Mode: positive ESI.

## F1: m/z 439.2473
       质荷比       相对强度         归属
    81.070         20    C6H9+
    93.070         15    C7H9+
    95.085         22   C7H11+
   107.085         16   C8H11+
   109.065         10   C7H9O+
   109.101         22   C8H13+
   119.085         14   C9H11+
   121.101         19   C9H13+
   123.080         13  C8H11O+
   124.023         36
   125.096         17  C8H13O+
   133.101         20  C10H13+
   135.117         16  C10H15+
   145.101         15  C11H13+
   147.117         17  C11H15+
   149.096         15 C10H13O+
   157.101         12  C12H13+
   159.116         17  C12H15+
   161.096         10 C11H13O+
   161.132         11  C12H17+
   163.111         10 C11H15O+
   165.091         12 C10H13O2+
   253.159         11 C18H21O+
   280.214         11
   295.205         11 C21H27O+
   297.148         10 C19H21O3+
   298.226         15
   316.234         37
   359.184         35 C21H27O5+ loss of C6H8
   375.231         23 C26H31O2+ loss of CH2O2 + H2O
   393.240         44
   403.222         22
   421.233         39
   421.308         12
   422.226         30
   439.246        100 C27H35O5+ precursor
Assignment: Ion formula C27H35O5+; adduct and structure open. Confidence 0.90. Retention 683 s.

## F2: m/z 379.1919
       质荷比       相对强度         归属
    69.070          2
    81.070          3
    95.085          5   C7H11+
    99.080          3
   107.085          3
   109.101          4   C8H13+
   119.085          2
   121.101          3
   127.111          4  C8H15O+
   131.086          2
   133.101          6  C10H13+
   145.101         12  C11H13+
   147.117          4
   155.106          3
   157.101          4  C12H13+
   159.116          4
   161.132          2
   171.117          4
   173.132          2
   185.132          3
   187.148          2
   197.132          2
   199.148          2
   203.106          2
   209.116          2
   211.148          4
   251.179          2
   253.195         25  C19H25+
   281.226         14 C21H29+ loss of H2O4S
   343.189          2
   343.227          2
   351.162        100 C19H27O4S+ loss of C2H4
   361.199          2
   361.240          2
   361.288          2
   379.193         35 C21H31O4S+ precursor
Assignment: Best ion formula, uncertain: C21H31O4S+. This scan alone may not settle the call. Confidence 0.67. Retention 684 s.

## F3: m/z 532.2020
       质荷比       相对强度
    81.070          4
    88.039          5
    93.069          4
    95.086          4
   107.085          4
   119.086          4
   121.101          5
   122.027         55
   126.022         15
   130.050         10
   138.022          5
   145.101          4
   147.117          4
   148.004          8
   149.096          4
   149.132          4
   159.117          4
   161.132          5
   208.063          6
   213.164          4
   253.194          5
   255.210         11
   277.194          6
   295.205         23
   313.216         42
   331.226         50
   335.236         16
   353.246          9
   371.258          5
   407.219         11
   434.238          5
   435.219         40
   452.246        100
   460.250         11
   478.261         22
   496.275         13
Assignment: Precursor loses SO3 to 452.246. Low-mass fragments fit 130.050 C5H8NO3+, 121.101 C9H13+, 88.039 C3H6NO2+. No formula scored well. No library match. Retention 685 s.

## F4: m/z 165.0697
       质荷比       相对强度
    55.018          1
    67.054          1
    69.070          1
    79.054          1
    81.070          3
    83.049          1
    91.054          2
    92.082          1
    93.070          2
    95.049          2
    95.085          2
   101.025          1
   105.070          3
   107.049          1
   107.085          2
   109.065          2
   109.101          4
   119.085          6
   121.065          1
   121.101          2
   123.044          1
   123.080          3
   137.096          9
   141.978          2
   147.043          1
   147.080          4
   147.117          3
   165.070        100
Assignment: Low-mass fragments fit 69.070 C5H9+. No formula scored well. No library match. Retention 685 s.

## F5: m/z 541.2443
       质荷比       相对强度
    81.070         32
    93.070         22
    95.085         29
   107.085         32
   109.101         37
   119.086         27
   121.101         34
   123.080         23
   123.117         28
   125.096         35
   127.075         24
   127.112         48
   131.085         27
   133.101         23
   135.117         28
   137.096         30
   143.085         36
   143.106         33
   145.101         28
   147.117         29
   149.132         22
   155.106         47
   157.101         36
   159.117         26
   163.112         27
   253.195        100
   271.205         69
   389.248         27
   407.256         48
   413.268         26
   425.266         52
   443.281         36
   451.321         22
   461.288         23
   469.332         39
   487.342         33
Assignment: Precursor loses SO3 to 461.288. Low-mass fragments fit 163.112 C11H15O+, 159.117 C12H15+, 157.101 C12H13+, 155.106 C9H15O2+, 149.132 C11H17+, 147.117 C11H15+, 145.101 C11H13+, 143.106 C8H15O2+, 143.085 C11H11+, 137.096 C9H13O+, 135.117 C10H15+, 133.101 C10H13+, 131.085 C10H11+, 127.112 C8H15O+, 127.075 C7H11O2+, 125.096 C8H13O+, 123.117 C9H15+, 123.080 C8H11O+, 121.101 C9H13+, 119.086 C9H11+, 109.101 C8H13+, 107.085 C8H11+, 95.085 C7H11+, 93.070 C7H9+, 81.070 C6H9+. No formula scored well. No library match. Retention 686 s.

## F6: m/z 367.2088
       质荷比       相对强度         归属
    67.054         20    C5H7+
    81.070         32    C6H9+
    93.070         26    C7H9+
    95.085         31   C7H11+
   105.070         23    C8H9+
   107.085         40   C8H11+
   109.065         19   C7H9O+
   109.101         54   C8H13+
   119.085         19   C9H11+
   121.101         39   C9H13+
   131.085         24  C10H11+
   133.101         38  C10H13+
   135.116         24  C10H15+
   138.055         42
   139.059         39
   145.101         41  C11H13+
   147.117         30  C11H15+
   151.111         30 C10H15O+
   155.085         33  C12H11+
   157.101         28  C12H13+
   159.117         32  C12H15+
   163.112         18 C11H15O+
   169.069         23
   169.102         18  C13H13+
   171.117         22  C13H15+
   173.096         37 C12H13O+
   199.148         23  C15H19+
   251.179         94
   269.190        100
   285.184         20
   287.200         50
   295.168         18
   313.180         28
   331.187         37
   349.214         56
   350.219         20
Assignment: Best ion formula, uncertain: C18H32NaO6+. The call may need more than this one scan. Confidence 0.59. Retention 686 s.

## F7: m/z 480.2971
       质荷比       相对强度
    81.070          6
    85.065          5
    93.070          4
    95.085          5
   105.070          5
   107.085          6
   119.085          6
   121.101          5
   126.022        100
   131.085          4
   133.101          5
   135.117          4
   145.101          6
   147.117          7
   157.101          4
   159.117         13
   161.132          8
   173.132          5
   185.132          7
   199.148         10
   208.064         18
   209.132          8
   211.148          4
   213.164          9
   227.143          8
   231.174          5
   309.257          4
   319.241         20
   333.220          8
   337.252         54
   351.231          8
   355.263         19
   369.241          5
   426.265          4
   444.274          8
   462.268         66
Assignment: Low-mass fragments fit 161.132 C12H17+, 159.117 C12H15+, 147.117 C11H15+, 145.101 C11H13+, 133.101 C10H13+, 121.101 C9H13+, 119.085 C9H11+, 107.085 C8H11+, 95.085 C7H11+, 81.070 C6H9+. No formula scored well. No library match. Retention 688 s.

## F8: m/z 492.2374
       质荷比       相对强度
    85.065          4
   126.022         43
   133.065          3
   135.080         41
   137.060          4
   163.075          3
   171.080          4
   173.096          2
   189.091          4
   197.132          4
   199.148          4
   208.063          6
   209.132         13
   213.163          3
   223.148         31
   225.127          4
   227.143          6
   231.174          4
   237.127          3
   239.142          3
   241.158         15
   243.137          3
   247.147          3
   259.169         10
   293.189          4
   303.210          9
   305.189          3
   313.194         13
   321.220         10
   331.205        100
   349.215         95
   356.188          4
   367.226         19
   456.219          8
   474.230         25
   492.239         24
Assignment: Low-mass fragments fit 135.080 C9H11O+. Formula candidates: C21H38N3O8S+ 0.24. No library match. Retention 689 s.

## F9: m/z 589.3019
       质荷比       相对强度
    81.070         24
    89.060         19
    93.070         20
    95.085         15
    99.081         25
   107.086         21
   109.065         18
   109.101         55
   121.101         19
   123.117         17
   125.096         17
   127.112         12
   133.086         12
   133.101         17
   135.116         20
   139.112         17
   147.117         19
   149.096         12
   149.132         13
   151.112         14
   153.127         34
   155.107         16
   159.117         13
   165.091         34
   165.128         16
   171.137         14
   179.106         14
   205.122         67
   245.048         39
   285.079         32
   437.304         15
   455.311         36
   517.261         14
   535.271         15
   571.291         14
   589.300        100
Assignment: Precursor loses H2O to 571.291, 3 H2O to 535.271. Low-mass fragments fit 165.128 C11H17O+, 159.117 C12H15+, 155.107 C9H15O2+, 153.127 C10H17O+, 151.112 C10H15O+, 149.132 C11H17+, 149.096 C10H13O+, 147.117 C11H15+, 139.112 C9H15O+, 135.116 C10H15+, 133.101 C10H13+, 133.086 C6H13O3+, 127.112 C8H15O+, 125.096 C8H13O+, 123.117 C9H15+, 121.101 C9H13+, 109.101 C8H13+, 109.065 C7H9O+, 107.086 C8H11+, 99.081 C6H11O+, 95.085 C7H11+, 93.070 C7H9+, 89.060 C4H9O2+, 81.070 C6H9+. Commonly read as 133.086 (polyethylene glycol unit), 89.060 (polyethylene glycol unit), though other structures fit. Formula candidates: C29H49O10S+ 0.18. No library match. Retention 689 s.

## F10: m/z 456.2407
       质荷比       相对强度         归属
    62.060        100  C2H8NO+
    67.054          3
    81.070          9    C6H9+
    88.039          4
    93.070          5    C7H9+
    95.086          6   C7H11+
   105.070          3
   107.085          4   C8H11+
   109.101          7   C8H13+
   119.085          5   C9H11+
   121.101          4
   122.027          3
   126.022          6 C2H8NO3S+
   131.086          4
   133.101         14  C10H13+
   135.081          4
   135.117          5  C10H15+
   145.101          5  C11H13+
   147.117          4  C11H15+
   151.112          4
   159.117          4  C12H15+
   161.132          4
   165.091          5 C10H13O2+
   205.122          5 C13H17O2+
   269.226         14  C20H29+
   299.199          6 C20H27O2+
   313.193          5
   317.211          6 C20H29O3+
   331.206          8
   341.248          3
   358.274         14 C23H36NO2+ loss of H2O4S
   376.283          5 C23H38NO3+ loss of SO3
   420.221          8
   438.236         11
   439.214          8 C23H35O6S+ loss of NH3
   456.241         85 C23H38NO6S+ precursor
Assignment: Best ion formula, uncertain: C23H38NO6S+. Confidence 0.59. Retention 690 s.

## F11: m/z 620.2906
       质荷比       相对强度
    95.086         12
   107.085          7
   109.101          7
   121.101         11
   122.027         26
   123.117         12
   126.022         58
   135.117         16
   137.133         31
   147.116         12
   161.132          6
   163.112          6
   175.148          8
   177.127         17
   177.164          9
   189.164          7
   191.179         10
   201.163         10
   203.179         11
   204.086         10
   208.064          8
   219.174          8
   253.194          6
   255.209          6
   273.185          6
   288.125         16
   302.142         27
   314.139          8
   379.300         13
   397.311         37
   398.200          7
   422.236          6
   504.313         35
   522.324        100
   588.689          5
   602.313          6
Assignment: Low-mass fragments fit 163.112 C11H15O+, 161.132 C12H17+, 147.116 C11H15+, 137.133 C10H17+, 135.117 C10H15+, 123.117 C9H15+, 121.101 C9H13+, 109.101 C8H13+, 107.085 C8H11+, 95.086 C7H11+. No formula scored well. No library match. Retention 690 s.

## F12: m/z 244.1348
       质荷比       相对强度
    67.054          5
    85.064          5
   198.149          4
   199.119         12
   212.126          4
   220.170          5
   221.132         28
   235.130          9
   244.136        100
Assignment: Low-mass fragments fit 85.064 C5H9O+, 67.054 C5H7+. No formula scored well. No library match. Retention 691 s.

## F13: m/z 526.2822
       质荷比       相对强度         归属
   122.027          3
   126.022          6 C2H8NO3S+
   208.064          1
   319.205          4
   337.215          6
   347.199          4 C24H27O2+
   365.210          6 C24H29O3+
   382.310          8 C26H40NO+
   383.220          1
   400.321          1
   428.315         90 C27H42NO3+ loss of H2O4S
   444.220          2
   446.326         17 C27H44NO4+ loss of SO3
   462.229          5 C25H36NO5S+ loss of C2H8O2
   472.213          2
   480.278          2
   490.225          5
   508.231          1
   526.283        100 C27H44NO7S+ precursor
Assignment: Best ion formula, uncertain: C27H44NO7S+. Confidence 0.80. Retention 691 s.

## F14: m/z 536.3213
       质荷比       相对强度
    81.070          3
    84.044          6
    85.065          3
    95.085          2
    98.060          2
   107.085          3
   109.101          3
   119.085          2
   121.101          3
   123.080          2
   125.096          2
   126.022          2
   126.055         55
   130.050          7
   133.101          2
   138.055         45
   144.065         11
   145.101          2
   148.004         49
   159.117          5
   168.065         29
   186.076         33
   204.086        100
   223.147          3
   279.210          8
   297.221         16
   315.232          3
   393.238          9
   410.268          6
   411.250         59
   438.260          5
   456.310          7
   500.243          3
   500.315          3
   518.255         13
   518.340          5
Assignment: Low-mass fragments fit 168.065 C8H10NO3+, 159.117 C12H15+, 144.065 C6H10NO3+, 138.055 C7H8NO2+, 130.050 C5H8NO3+, 126.055 C6H8NO2+, 84.044 C4H6NO+. No formula scored well. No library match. Retention 691 s.

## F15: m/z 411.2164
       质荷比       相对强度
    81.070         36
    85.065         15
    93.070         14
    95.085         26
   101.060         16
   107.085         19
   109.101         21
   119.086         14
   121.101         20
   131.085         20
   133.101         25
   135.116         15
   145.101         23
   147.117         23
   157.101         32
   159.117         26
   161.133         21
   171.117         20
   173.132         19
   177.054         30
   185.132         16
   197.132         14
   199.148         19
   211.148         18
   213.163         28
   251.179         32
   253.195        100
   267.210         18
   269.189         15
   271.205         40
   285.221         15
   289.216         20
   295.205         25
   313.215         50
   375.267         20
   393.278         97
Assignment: Low-mass fragments fit 173.132 C13H17+, 171.117 C13H15+, 161.133 C12H17+, 159.117 C12H15+, 157.101 C12H13+, 147.117 C11H15+, 145.101 C11H13+, 135.116 C10H15+, 133.101 C10H13+, 131.085 C10H11+, 121.101 C9H13+, 119.086 C9H11+, 109.101 C8H13+, 107.085 C8H11+, 101.060 C5H9O2+, 95.085 C7H11+, 93.070 C7H9+, 85.065 C5H9O+, 81.070 C6H9+. No formula scored well. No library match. Retention 691 s.

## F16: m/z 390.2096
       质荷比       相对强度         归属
    81.070         12    C6H9+
    90.055          4 C3H8NO2+
    93.070          5    C7H9+
    95.085          8   C7H11+
    97.065         14   C6H9O+
   107.085         13   C8H11+
   109.065          5   C7H9O+
   109.101          5   C8H13+
   119.085          5   C9H11+
   121.101          4   C9H13+
   122.027         13 C3H8NO2S+
   126.022          6 C2H8NO3S+
   130.050          8 C5H8NO3+
   131.086          6  C10H11+
   133.101          4  C10H13+
   145.101          5  C11H13+
   147.117          7  C11H15+
   155.085          7  C12H11+
   157.101          6  C12H13+
   159.116         30  C12H15+
   173.132         15  C13H17+
   187.112         10 C13H15O+
   209.132          4  C16H17+
   211.147          9  C16H19+
   213.127         11 C15H17O+
   225.163         20  C17H21+
   241.195         15  C18H25+
   251.179         38  C19H23+
   251.202          5
   269.189        100 C19H25O+
   326.173          4
   336.238          7
   344.221          9 C21H30NO3+ loss of CH2S
   354.247         13
   372.261          9
   375.101          6
Assignment: Likely formula C22H31NO3S ([M+H]+, ion C22H32NO3S+). Confidence 0.74. Retention 691 s.

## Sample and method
Species: Homo sapiens
Method: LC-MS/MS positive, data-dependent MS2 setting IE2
Material: meconium
Project: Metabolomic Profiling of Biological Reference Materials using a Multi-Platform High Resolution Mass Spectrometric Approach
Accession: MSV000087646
